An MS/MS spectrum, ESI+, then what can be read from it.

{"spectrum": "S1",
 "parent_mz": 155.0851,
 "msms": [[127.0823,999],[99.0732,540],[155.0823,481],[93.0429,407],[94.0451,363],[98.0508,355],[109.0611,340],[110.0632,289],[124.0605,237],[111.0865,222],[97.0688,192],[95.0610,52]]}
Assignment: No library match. No confident formula. Mass differences fit CH3NO to 110.0632. tR 2.9 min.

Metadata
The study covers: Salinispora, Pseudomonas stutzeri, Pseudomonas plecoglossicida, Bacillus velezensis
Instrument: micrOTOF-Q II
Study design: Marine bacterial isolates were grown in A1 liquid medium and extracted with ethyl acetate for molecular networking. The runs cover different isolates plus a medium control.
Preparation in this study: Cultivation in A1 liquid medium, ethyl acetate extraction, LC-MS on micrOTOF-Q II.
Sample: medium: A1 liquid medium; material: culture extract; extract: ethyl acetate
Dataset: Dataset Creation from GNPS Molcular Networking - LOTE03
Tags: Marine, Bacteria
